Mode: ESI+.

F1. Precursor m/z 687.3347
Very strong at m/z 687.3358 [C35H52NaO12+ (precursor)].
Medium at m/z 527.2612,627.3141.
Weak at m/z 57.0695 [C4H9+],83.0469 [C3H8NaO+],143.0845 [C11H11+],161.0950 [C11H13O+],171.0799 [C12H11O+],189.0899 [C12H13O2+],213.0895,215.1074 [C14H15O2+],231.1012 [C14H15O3+],237.0890,259.0973 [C15H15O4+],281.0763 [C15H14NaO4+],293.1150,337.1753 [C20H26NaO3+],355.1515,369.1309,383.1448 [C20H24NaO6+],387.1390 [C19H24NaO7+],401.1582,469.1847 [C24H30NaO8+],483.1982 [C25H32NaO8+],483.2713,587.2820,588.2842,628.3126.
Result: [M+Na]+ of C35H52O12; a weak lead is CC=C(C)C(=O)OC1C(C)=C2C(C1OC(=O)CCCCCCC)C(C)(OC(C)=O)CC(OC(=O)C(C)CC)C1(O)C2OC(=O)C1(C)O or something close to it. Class: Carboxylic acids and derivatives. Eluted at 4.5 min.
Structure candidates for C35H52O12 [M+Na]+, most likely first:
- CC=C(C)C(=O)OC1C(C)=C2C(C1OC(=O)CCCCCCC)C(C)(OC(C)=O)CC(OC(=O)C(C)CC)C1(O)C2OC(=O)C1(C)O, p=0.22
- CC=C(C)C(=O)OC1C(C)=C2C(C1OC(=O)CCCC(C)CC)C(C)(OC(C)=O)CC(OC(=O)C(C)CC)C1(O)C2OC(=O)C1(C)O, p=0.07
- CC=C(C)C(=O)OC1C(C)=C2C(C1OC(=O)CCCCC(C)C)C(C)(OC(C)=O)CC(OC(=O)C(C)CC)C1(O)C2OC(=O)C1(C)O, p=0.03
- none of these, p=0.68

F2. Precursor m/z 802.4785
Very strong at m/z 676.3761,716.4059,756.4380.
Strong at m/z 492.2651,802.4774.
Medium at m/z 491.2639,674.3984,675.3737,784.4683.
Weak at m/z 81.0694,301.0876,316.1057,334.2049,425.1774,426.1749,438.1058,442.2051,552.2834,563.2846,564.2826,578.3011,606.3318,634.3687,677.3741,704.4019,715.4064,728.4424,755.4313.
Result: Neutral losses: H2O to 784.4683, C2H6O to 756.4380. Small ions: 81.0694 C6H9+. No formula scored well. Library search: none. Eluted at 4.6 min.

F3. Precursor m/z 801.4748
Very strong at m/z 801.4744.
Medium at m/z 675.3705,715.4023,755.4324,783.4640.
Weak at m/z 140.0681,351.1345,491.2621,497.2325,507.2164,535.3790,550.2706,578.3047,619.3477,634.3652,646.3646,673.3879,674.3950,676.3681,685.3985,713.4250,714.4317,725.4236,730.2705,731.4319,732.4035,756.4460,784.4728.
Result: Neutral losses: H2O to 783.4640, C2H6O to 755.4324. No formula scored well. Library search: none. Eluted at 4.6 min.

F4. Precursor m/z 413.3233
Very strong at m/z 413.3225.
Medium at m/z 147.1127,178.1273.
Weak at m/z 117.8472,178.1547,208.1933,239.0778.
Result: Tentative composition C22H46NaO5+. A better scan would help confirm this. Eluted at 4.7 min.

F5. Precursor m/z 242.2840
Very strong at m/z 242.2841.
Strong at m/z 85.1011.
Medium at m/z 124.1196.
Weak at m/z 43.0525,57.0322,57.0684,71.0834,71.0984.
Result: Composition C16H36N+; not identified further. Eluted at 4.8 min.

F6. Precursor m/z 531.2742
Very strong at m/z 119.0854 [C9H11+].
Strong at m/z 531.2718 [C33H39O6+ (precursor)].
Medium at m/z 133.0645 [C9H9O+],263.1281 [C15H19O4+],397.1996 [C24H29O5+].
Weak at m/z 44.0289,77.0374,81.0317,91.0525,111.0447 [C6H7O2+],113.0581,119.1268,119.9137,129.0540,133.1045,133.1233,159.0786,187.1117,235.1469 [C18H19+],243.0986,264.1295,277.1039,279.1202,307.1154 [C16H19O6+],411.1827,496.8279,501.2509,508.7233.
Result: Tentative composition C33H39O6+. Another ion of the same compound would help confirm this. Eluted at 4.8 min.

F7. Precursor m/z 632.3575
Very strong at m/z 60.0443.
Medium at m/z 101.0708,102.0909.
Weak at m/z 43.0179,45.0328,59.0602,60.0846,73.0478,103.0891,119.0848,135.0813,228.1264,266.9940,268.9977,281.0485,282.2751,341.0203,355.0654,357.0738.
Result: Small ions: 101.0708 C4H9N2O+, 60.0443 C2H6NO+, 59.0602 C2H7N2+. No formula scored well. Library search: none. Eluted at 4.9 min.

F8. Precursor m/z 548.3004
Very strong at m/z 531.2729 [C33H39O6+ loss of NH3].
Strong at m/z 119.0866.
Medium at m/z 133.0643 [C9H9O+],307.1179 [C16H19O6+],397.2017 [C24H29O5+].
Weak at m/z 67.0540,103.0535,119.1173,119.1388,133.1602,217.1220 [C14H17O2+],235.1483,237.1652,263.1291,277.1068,295.1112,411.1789,411.6955,531.0975,531.3661,531.8009,531.9345,532.2729,532.3331,532.4844,532.6042,538.6416,548.3030 [C33H42NO6+ (precursor)].
Result: Ion C33H42NO6+, likely [M+NH4]+ of C33H38O6; structure open. Eluted at 4.9 min.

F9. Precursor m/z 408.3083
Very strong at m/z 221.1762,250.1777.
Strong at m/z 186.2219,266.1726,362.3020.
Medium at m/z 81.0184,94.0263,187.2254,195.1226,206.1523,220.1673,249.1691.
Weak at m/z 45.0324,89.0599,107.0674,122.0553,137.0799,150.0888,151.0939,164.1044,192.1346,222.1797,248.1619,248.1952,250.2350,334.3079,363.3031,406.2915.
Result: Neutral losses: CH2O2 to 362.3020. Small ions: 89.0599 C4H9O2+, 45.0324 C2H5O+. Formula candidates: C24H42NO4+ (77% of fragment height). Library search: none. Eluted at 4.9 min.

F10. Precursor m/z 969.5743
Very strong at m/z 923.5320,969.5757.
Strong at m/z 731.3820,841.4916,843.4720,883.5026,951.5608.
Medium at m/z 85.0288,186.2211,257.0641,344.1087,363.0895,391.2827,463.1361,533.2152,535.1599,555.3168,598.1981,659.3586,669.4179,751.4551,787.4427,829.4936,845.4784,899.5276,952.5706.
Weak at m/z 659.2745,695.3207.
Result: Neutral losses: H2O to 951.5608, C2H6O to 923.5320. Small ions: 85.0288 C4H5O2+. No formula scored well. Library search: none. Eluted at 4.9 min.

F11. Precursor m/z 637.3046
Very strong at m/z 337.0240,525.1801 [C25H35O8P2+].
Strong at m/z 57.0698 [C4H9+],393.0859 [C15H23O8P2+],581.2419 [C29H43O8P2+ loss of C4H8].
Medium at m/z 83.0496 [C5H7O+],147.1163 [C11H15+],239.0464 [C11H12O4P+],469.1178 [C21H27O8P2+].
Weak at m/z 83.0830,91.0546 [C7H7+],141.0706 [C11H9+],151.0149 [C4H8O4P+],175.0152,189.1645,227.0470,240.0483,251.1190,260.9934,295.1061,338.0254,351.1702,394.0845,413.0550,470.1239,526.1748,551.2661,582.2488.
Result: Ion C33H51O8P2+, likely [M+H]+ of C33H50O8P2; structure open. Eluted at 5.0 min.
Structure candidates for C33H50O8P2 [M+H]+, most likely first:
- CC(C)(C)c1ccc(OP2(=O)OCC3(CO2)COP(=O)(Oc2ccc(C(C)(C)C)cc2C(C)(C)C)OC3)c(C(C)(C)C)c1, p=0.48
- none of these, p=0.52

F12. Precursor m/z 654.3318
Very strong at m/z 581.2433 [C29H43O8P2+ loss of C4H11N].
Strong at m/z 337.0233,393.0870 [C15H23O8P2+],525.1808 [C25H35O8P2+].
Medium at m/z 57.0694 [C4H9+ (*C(C)(C)C)],469.1172 [C21H27O8P2+].
Weak at m/z 83.0495,133.0852,147.1174 [C11H15+],163.0153,189.1626,227.0450,231.0806,239.0457 [C11H12O4P+],295.1108 [C22H15O+],313.2184,338.0256,413.0559,465.3587,525.2861,525.7369,526.1810,557.3365,581.4192,582.2484,582.3945,582.4680,637.3041.
Result: Likely CC(C)(C)c1ccc(OP2(=O)OCC3(CO2)COP(=O)(Oc2ccc(C(C)(C)C)cc2C(C)(C)C)OC3)c(C(C)(C)C)c1 (C33H50O8P2, [M+NH4]+). Eluted at 5.0 min.
Structure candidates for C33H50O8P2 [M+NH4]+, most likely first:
- CC(C)(C)c1ccc(OP2(=O)OCC3(CO2)COP(=O)(Oc2ccc(C(C)(C)C)cc2C(C)(C)C)OC3)c(C(C)(C)C)c1, p=0.71
- none of these, p=0.29

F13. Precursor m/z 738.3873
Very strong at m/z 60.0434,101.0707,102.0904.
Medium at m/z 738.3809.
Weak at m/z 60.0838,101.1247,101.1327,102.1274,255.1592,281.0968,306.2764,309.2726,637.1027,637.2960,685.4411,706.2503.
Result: Small ions: 102.1274 C6H16N+, 101.0707 C4H9N2O+, 60.0434 C2H6NO+. No formula scored well. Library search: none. Eluted at 5.0 min.

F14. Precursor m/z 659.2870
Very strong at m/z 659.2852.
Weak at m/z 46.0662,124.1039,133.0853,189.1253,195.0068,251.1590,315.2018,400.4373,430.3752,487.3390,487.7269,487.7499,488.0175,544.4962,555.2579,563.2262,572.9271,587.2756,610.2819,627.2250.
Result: Tentative composition C33H50NaO8P2+. Another ion of the same compound would help confirm this. Eluted at 5.0 min.

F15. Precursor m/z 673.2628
Very strong at m/z 642.2443 [C35H39NaO10+•],673.2628 [C36H42NaO11+ (precursor)].
Strong at m/z 523.1729 [C30H28NaO7+],556.2057.
Medium at m/z 524.1860,541.1832 [C30H30NaO8+],641.2380 [C35H38NaO10+ loss of CH4O],643.2518 [C35H40NaO10+ loss of CH2O].
Weak at m/z 57.0693 [C4H9+],131.0861 [C10H11+],134.0859,135.1154 [C10H15+],173.0957 [C12H13O+],259.0712 [C16H12NaO2+],259.1684 [C17H23O2+],445.2694,508.1857 [C30H29NaO6+•],509.1517,510.2021,529.1527,542.1871,555.1924,591.2587,599.2244,610.2147,643.1573,643.2816,654.8465.
Result: Tentative composition C36H42NaO11+. Eluted at 5.1 min.

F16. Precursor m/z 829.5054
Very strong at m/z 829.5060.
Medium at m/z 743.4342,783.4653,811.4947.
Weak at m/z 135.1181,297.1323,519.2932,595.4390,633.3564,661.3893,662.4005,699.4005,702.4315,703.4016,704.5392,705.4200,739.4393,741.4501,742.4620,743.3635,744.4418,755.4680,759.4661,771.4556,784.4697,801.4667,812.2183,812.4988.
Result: Neutral losses: H2O to 811.4947, C2H6O to 783.4653. No formula scored well. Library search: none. Eluted at 5.2 min.

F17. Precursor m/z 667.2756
Very strong at m/z 580.2682 [C36H38NO6+ loss of CHN3O2].
Strong at m/z 493.2220,565.2438 [C33H33N4O5+],607.2528 [C35H35N4O6+ loss of C2H4O2].
Medium at m/z 223.1074 [C11H15N2O3+],380.1392 [C24H18N3O2+],396.1317 [C24H18N3O3+],408.1388 [C18H22N3O8+],435.1778,451.2110,458.1718,461.1552,461.1923,463.2125,494.2312 [C32H32NO4+],522.2562,547.2336,548.2420 [C35H34NO5+],549.2491,551.2725,552.2684 [C33H36N4O4+•],553.2736,566.2495,575.2310 [C34H31N4O5+ loss of C3H8O3],579.2581 [C34H35N4O5+ loss of C3H4O3],589.2430 [C35H33N4O5+ loss of C2H6O3],635.2507 [C36H35N4O7+ loss of CH4O],639.2822 [C36H39N4O7+ loss of CO].
Result: Ion C37H39N4O8+, likely [M+H]+ of C37H38N4O8; structure open. Class: Tetrapyrroles and derivatives. A better scan would help confirm this. Eluted at 5.2 min.

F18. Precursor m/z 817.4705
Very strong at m/z 714.4308,759.4284.
Strong at m/z 713.4203,715.4359.
Medium at m/z 491.2597,550.2741,634.3682,663.3757 [C36H55O11+],674.3992,703.4011,771.4648 [C42H68NaO11+ loss of CH2O2].
Weak at m/z 111.0807 [C7H11O+],243.0864 [C11H15O6+],278.1447,319.1851 [C17H28NaO4+],524.2556,577.2922,591.3117,619.3444,633.3593,673.3912,675.4048,675.4264,685.3940 [C37H58NaO10+],719.3983,743.4494,773.4678,817.4822.
Result: Tentative composition C43H70NaO13+. A better scan would help confirm this. Eluted at 5.3 min.

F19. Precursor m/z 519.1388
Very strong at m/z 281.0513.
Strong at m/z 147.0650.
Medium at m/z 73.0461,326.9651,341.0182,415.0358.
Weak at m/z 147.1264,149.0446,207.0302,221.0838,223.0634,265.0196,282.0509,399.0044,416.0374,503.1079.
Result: Likely siloxane background ion. Eluted at 5.3 min.

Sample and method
Species: Thapsia garganica
Preparation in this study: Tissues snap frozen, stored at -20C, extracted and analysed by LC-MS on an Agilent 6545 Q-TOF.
Study: Thapsia Chemical Defense
